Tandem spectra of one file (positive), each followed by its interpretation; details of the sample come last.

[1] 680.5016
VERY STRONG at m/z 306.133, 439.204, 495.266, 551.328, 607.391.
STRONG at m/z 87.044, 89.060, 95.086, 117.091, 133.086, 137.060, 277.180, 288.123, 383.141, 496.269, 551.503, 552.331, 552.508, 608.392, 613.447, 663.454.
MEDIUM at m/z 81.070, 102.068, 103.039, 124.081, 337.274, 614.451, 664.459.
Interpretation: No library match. No formula scored well. Fragments with one fitting formula: 133.086 C6H13O3+, 117.091 C6H13O2+, 103.039 C4H7O3+, 95.086 C7H11+, 89.060 C4H9O2+, 87.044 C4H7O2+, 81.070 C6H9+. Often a marker: 133.086 (polyethylene glycol unit), 89.060 (polyethylene glycol unit); isomers are possible. Observed at 6.1 min.

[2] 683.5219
VERY STRONG at m/z 308.149 [C16H22NO5+].
MEDIUM at m/z 89.060, 133.086, 216.139 [C14H18NO+], 218.154 [C14H20NO+], 234.149 [C14H20NO2+], 244.133 [C15H18NO2+], 262.144 [C15H20NO3+], 272.128 [C16H18NO3+], 280.154 [C15H22NO4+], 290.138 [C16H20NO4+], 309.152, 326.160 [C16H24NO6+], 364.212 [C20H30NO5+].
WEAK at m/z 87.044, 95.086, 117.091, 174.128 [C12H16N+], 177.113, 189.130, 217.125, 245.137, 263.149, 447.347 [C28H47O4+], 573.488 [C37H65O4+].
Interpretation: Tentative composition C38H71N2O8+. (p = 0.58). Observed at 6.1 min.

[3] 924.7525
VERY STRONG at m/z 279.232 [C18H31O2+].
STRONG at m/z 81.070 [C6H9+], 95.086 [C7H11+], 109.101 [C8H13+], 135.117 [C10H15+], 261.221 [C18H29O+], 280.235, 297.242 [C18H33O3+], 575.467 [C36H63O5+].
MEDIUM at m/z 83.086 [C6H11+], 93.070 [C7H9+], 107.086 [C8H11+], 119.086 [C9H11+], 121.101 [C9H13+], 123.117 [C9H15+], 133.101 [C10H13+], 137.133 [C10H17+], 147.117 [C11H15+], 149.133 [C11H17+], 161.133 [C12H17+], 173.135, 243.211 [C18H27+], 539.446, 557.456, 558.460, 576.470, 593.478 [C36H65O6+], 594.483.
Interpretation: Tentative composition C54H102NO10+. Observed at 6.2 min.

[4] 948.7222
VERY STRONG at m/z 89.060 [C4H9O2+].
STRONG at m/z 133.086 [C6H13O3+].
MEDIUM at m/z 83.086 [C6H11+], 85.101 [C6H13+], 87.044 [C4H7O2+], 97.101 [C7H13+], 117.091 [C6H13O2+], 125.098, 131.070 [C6H11O3+], 177.112 [C8H17O4+], 447.347 [C28H47O4+].
WEAK at m/z 81.070 [C6H9+], 90.064, 95.086 [C7H11+], 109.102, 111.118.
Interpretation: C48H102NO16+; most likely C48H98O16 as [M+NH4]+. No structure assigned. (p = 0.88). Observed at 6.2 min.
Ranked candidates for C48H98O16 [M+NH4]+: CCCCCCCCCCCCCCCCCCOCCOCCOCCOCCOCCOCCOCCOCCOCCOCCOCCOCCOCCOCCOCCO (0.48) | not listed (0.52)

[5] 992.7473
VERY STRONG at m/z 89.060 [C4H9O2+], 133.086 [C6H13O3+].
MEDIUM at m/z 85.102 [C6H13+], 87.044 [C4H7O2+], 95.086 [C7H11+], 97.102 [C7H13+], 103.040 [C4H7O3+], 117.091 [C6H13O2+], 177.112 [C8H17O4+], 447.357.
WEAK at m/z 83.086, 90.064, 131.072, 221.141.
Interpretation: Tentatively CCCCCCCCCCCCCCCCCCOCCOCCOCCOCCOCCOCCOCCOCCOCCOCCOCCOCCOCCOCCOCCOCCO or a related isomer (C50H102O17, [M+NH4]+). (p = 0.51). Observed at 6.2 min.
Ranked candidates for C50H102O17 [M+NH4]+: CCCCCCCCCCCCCCCCCCOCCOCCOCCOCCOCCOCCOCCOCCOCCOCCOCCOCCOCCOCCOCCOCCO (0.51) | CC(C)CCCCCCCCCCCCCCCOCCOCCOCCOCCOCCOCCOCCOCCOCCOCCOCCOCCOCCOCCOCCOCCO (0.04) | not listed (0.45)

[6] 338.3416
VERY STRONG at m/z 83.086 [C6H11+], 97.101 [C7H13+], 338.341 [C22H44NO+ precursor].
STRONG at m/z 81.070 [C6H9+], 95.086 [C7H11+], 97.065 [C6H9O+], 109.101 [C8H13+], 111.117 [C8H15+], 114.091 [C6H12NO+], 121.101 [C9H13+], 135.117 [C10H15+], 149.133 [C11H17+], 303.304 [C22H39+], 321.315 [C22H41O+].
MEDIUM at m/z 85.101 [C6H13+], 93.070 [C7H9+], 100.076 [C5H10NO+], 107.086 [C8H11+], 111.081 [C7H11O+], 123.117 [C9H15+], 125.096 [C8H13O+], 125.132 [C9H17+], 128.107 [C7H14NO+], 139.112 [C9H15O+], 163.148 [C12H19+], 177.164 [C13H21+], 304.307, 322.319.
Interpretation: C22H44NO+; most likely C22H43NO as [M+H]+. No structure assigned. (p = 0.97). Observed at 6.2 min.

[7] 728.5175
VERY STRONG at m/z 81.070 [C6H9+], 95.085 [C7H11+], 599.503, 600.507.
STRONG at m/z 89.060, 93.070 [C7H9+], 109.101 [C8H13+], 601.517 [C37H70NaO4+].
MEDIUM at m/z 79.054 [C6H7+], 83.086 [C6H11+], 85.101 [C6H13+], 91.054 [C7H7+], 97.101 [C7H13+], 105.070 [C8H9+], 107.085 [C8H11+], 113.000, 119.086 [C9H11+], 121.101 [C9H13+], 123.117 [C9H15+], 133.086, 133.101 [C10H13+], 135.117 [C10H15+], 147.117 [C11H15+], 149.132 [C11H17+], 161.132 [C12H17+], 169.026, 263.237 [C18H31O+], 575.504.
Interpretation: Tentative composition C38H76NNaO8P+. Another ion of the same compound would help confirm this. (p = 0.56). Observed at 6.2 min.

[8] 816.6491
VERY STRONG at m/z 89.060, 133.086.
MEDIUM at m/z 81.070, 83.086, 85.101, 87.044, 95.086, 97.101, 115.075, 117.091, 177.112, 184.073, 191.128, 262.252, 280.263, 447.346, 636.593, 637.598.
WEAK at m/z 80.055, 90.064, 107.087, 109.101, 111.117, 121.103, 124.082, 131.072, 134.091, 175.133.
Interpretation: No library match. No formula scored well. Fragments with one fitting formula: 133.086 C6H13O3+, 117.091 C6H13O2+, 115.075 C6H11O2+, 97.101 C7H13+, 95.086 C7H11+, 89.060 C4H9O2+, 87.044 C4H7O2+, 85.101 C6H13+, 83.086 C6H11+, 81.070 C6H9+. Often a marker: 133.086 (polyethylene glycol unit), 89.060 (polyethylene glycol unit); isomers are possible. Observed at 6.2 min.

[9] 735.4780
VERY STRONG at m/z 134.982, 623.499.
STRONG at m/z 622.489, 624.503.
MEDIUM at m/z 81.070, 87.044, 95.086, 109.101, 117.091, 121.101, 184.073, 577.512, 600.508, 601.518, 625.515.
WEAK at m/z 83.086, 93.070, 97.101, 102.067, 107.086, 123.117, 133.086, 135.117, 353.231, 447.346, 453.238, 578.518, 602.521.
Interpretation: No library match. No formula scored well. Fragments with one fitting formula: 121.101 C9H13+, 117.091 C6H13O2+, 109.101 C8H13+, 95.086 C7H11+, 87.044 C4H7O2+, 81.070 C6H9+. Observed at 6.2 min.

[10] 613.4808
VERY STRONG at m/z 89.060, 95.086 [C7H11+], 133.086, 241.071.
STRONG at m/z 81.070 [C6H9+], 83.086 [C6H11+], 87.044 [C4H7O2+], 93.070 [C7H9+], 102.068, 107.086 [C8H11+], 109.101 [C8H13+], 117.091 [C6H13O2+], 121.103, 124.082, 151.075 [C9H11O2+], 168.107, 169.049 [C8H9O4+], 177.112, 195.065 [C10H11O4+], 223.062, 447.346 [C28H47O4+].
MEDIUM at m/z 79.055 [C6H7+], 119.087, 135.118, 149.135, 175.135, 197.082 [C10H13O4+], 411.370.
Interpretation: Tentative composition C39H65O5+. Observed at 6.2 min.

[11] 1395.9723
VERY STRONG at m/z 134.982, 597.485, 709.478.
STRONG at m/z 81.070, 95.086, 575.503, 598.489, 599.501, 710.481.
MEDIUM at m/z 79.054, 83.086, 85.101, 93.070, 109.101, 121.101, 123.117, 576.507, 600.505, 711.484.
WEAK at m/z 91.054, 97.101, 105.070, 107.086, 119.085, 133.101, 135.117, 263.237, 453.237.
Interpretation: Composition C76H142NaO16P2+; not identified further. Another ion of the same compound would help confirm this. Some main peaks are unassigned, so the spectrum may be mixed. Observed at 6.2 min.

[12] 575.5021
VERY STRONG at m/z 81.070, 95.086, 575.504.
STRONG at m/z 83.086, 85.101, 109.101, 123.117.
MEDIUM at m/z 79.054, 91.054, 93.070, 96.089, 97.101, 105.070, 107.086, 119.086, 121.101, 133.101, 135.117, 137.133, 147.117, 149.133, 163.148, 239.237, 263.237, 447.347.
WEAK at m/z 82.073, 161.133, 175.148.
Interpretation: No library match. Formula candidates: C37H67O4+, score 0.50. Fragments with one fitting formula: 163.148 C12H19+, 161.133 C12H17+, 149.133 C11H17+, 147.117 C11H15+, 137.133 C10H17+, 135.117 C10H15+, 133.101 C10H13+, 123.117 C9H15+, 121.101 C9H13+, 119.086 C9H11+, 109.101 C8H13+, 107.086 C8H11+, 105.070 C8H9+, 97.101 C7H13+, 95.086 C7H11+, 93.070 C7H9+, 91.054 C7H7+, 85.101 C6H13+, 83.086 C6H11+, 81.070 C6H9+, 79.054 C6H7+. Observed at 6.2 min.

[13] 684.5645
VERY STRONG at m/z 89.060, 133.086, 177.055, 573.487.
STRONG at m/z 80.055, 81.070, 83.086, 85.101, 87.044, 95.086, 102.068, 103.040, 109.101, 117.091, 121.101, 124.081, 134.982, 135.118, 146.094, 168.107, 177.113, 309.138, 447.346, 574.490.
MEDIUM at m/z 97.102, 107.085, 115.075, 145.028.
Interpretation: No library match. No formula scored well. Fragments with one fitting formula: 133.086 C6H13O3+, 121.101 C9H13+, 117.091 C6H13O2+, 115.075 C6H11O2+, 109.101 C8H13+, 107.085 C8H11+, 95.086 C7H11+, 89.060 C4H9O2+, 87.044 C4H7O2+, 85.101 C6H13+, 83.086 C6H11+, 81.070 C6H9+. Often a marker: 133.086 (polyethylene glycol unit), 89.060 (polyethylene glycol unit); isomers are possible. Observed at 6.3 min.

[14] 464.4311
VERY STRONG at m/z 89.060.
STRONG at m/z 133.086, 195.123 [C8H19O5+], 447.413.
MEDIUM at m/z 83.086 [C6H11+], 85.101 [C6H13+], 97.102, 107.071, 151.097 [C6H15O4+], 177.112, 448.409.
WEAK at m/z 81.071, 90.064, 95.087 [C7H11+], 196.129, 425.346, 446.380, 447.351.
Interpretation: Tentatively 2-[2-[2-(2-octadecoxyethoxy)ethoxy]ethoxy]ethanol, CCCCCCCCCCCCCCCCCCOCCOCCOCCOCCO or a related isomer (C26H54O5, [M+NH4]+). Class: Organooxygen compounds. (p = 0.66). Observed at 6.3 min.
Ranked candidates for C26H54O5 [M+NH4]+: 2-[2-[2-(2-octadecoxyethoxy)ethoxy]ethoxy]ethanol, CCCCCCCCCCCCCCCCCCOCCOCCOCCOCCO (0.66) | not listed (0.34)

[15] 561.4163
VERY STRONG at m/z 177.055 [C10H9O3+].
STRONG at m/z 145.028 [C9H5O2+].
MEDIUM at m/z 94.065, 178.058, 262.253.
Interpretation: Tentative composition C34H57O6+. Class: Cinnamic acids and derivatives. (p = 0.87). Observed at 6.3 min.

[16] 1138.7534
VERY STRONG at m/z 163.112 [C11H15O+], 219.175 [C15H23O+], 563.228.
STRONG at m/z 107.049 [C7H7O+], 564.231, 619.291, 675.354 [C40H51O9+], 729.291 [C41H45O12+], 731.416 [C44H59O9+].
MEDIUM at m/z 83.049 [C5H7O+], 149.060 [C9H9O2+], 203.146, 205.122 [C13H17O2+], 220.178, 415.175 [C23H27O7+], 620.294, 676.358, 730.293, 732.419, 785.367, 787.484.
WEAK at m/z 147.082, 164.117, 177.056, 471.247, 527.309, 788.487 [C51H66NO6+], 843.550.
Interpretation: Tentative composition C69H104NO12+. (p = 0.55). Observed at 6.3 min.
Ranked candidates for C69H100O12 [M+NH4]+: CC(C)(C)c1cc(CCC(=O)OC(OC(=O)CCc2cc(C(C)(C)C)c(O)c(C(C)(C)C)c2)(OC(=O)CCc2cc(C(C)(C)C)c(O)c(C(C)(C)C)c2)OC(=O)CCc2cc(C(C)(C)C)c(O)c(C(C)(C)C)c2)cc(C(C)(C)C)c1O (0.11) | CC(C)(C)c1cc(CCC(=O)OCC(COC(=O)CCc2cc(C(C)(C)C)c(O)c(C(C)(C)C)c2)(COC(=O)CCc2cc(C(C)(C)C)c(O)c(C(C)(C)C)c2)COC(=O)CCc2cc(C(C)(C)C)c(O)c(C(C)(C)C)c2)ccc1O (0.09) | not listed (0.80)

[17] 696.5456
VERY STRONG at m/z 262.253 [C18H32N+].
STRONG at m/z 119.086 [C9H11+], 263.256.
MEDIUM at m/z 81.070 [C6H9+], 94.065 [C6H8N+], 250.253 [C17H32N+], 280.263 [C18H34NO+], 516.478 [C34H62NO2+], 517.480, 518.491 [C34H64NO2+].
WEAK at m/z 89.060, 93.070 [C7H9+], 95.085 [C7H11+], 107.086, 109.101, 121.101 [C9H13+], 245.226 [C18H29+], 272.258 [C16H34NO2+], 534.488 [C34H64NO3+].
Interpretation: A weak lead: HexCer 34:3;O2, C40H73NO8, [M+H]+. (p = 0.55). Observed at 6.3 min.

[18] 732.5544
VERY STRONG at m/z 81.070 [C6H9+], 95.086 [C7H11+], 134.982, 575.504 [C37H67O4+], 576.507, 621.485 [C34H70O7P+].
STRONG at m/z 109.101 [C8H13+], 169.026 [C4H10O5P+], 622.489.
MEDIUM at m/z 79.054 [C6H7+], 83.086 [C6H11+], 85.101 [C6H13+], 89.061, 93.070 [C7H9+], 97.101 [C7H13+], 107.086 [C8H11+], 113.000 [CH6O4P+], 117.091 [C6H13O2+], 121.101 [C9H13+], 123.117 [C9H15+], 133.086, 133.101 [C10H13+], 137.133 [C10H17+], 447.347, 577.510, 599.503 [C39H67O4+], 602.522, 603.531.
Interpretation: Tentative composition C40H79NO8P+. (p = 0.76). Observed at 6.3 min.

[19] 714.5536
VERY STRONG at m/z 262.253 [C18H32N+].
STRONG at m/z 263.256.
MEDIUM at m/z 250.253 [C17H32N+], 280.263 [C18H34NO+], 516.477 [C34H62NO2+], 517.480, 534.488 [C34H64NO3+].
WEAK at m/z 81.070 [C6H9+], 93.070, 94.065 [C6H8N+], 95.086 [C7H11+], 107.085, 119.086, 121.101 [C9H13+], 135.117, 233.226, 245.226 [C18H29+], 272.258 [C16H34NO2+], 518.491 [C34H64NO2+], 535.491.
Interpretation: A weak lead: HexCer 34:2;O3, C40H75NO9, [M+H]+. (p = 0.51). Observed at 6.3 min.

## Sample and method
Source: Zea mays
Mass spectrometer: Q-Exactive
Preparation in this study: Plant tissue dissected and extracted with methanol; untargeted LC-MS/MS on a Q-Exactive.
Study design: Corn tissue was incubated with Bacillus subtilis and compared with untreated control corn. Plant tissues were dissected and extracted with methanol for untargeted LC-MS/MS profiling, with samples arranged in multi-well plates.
Material: corn plant tissue
Extract: methanol
Treatment: untreated control
Dataset: Corn-Bacillus Interaction V
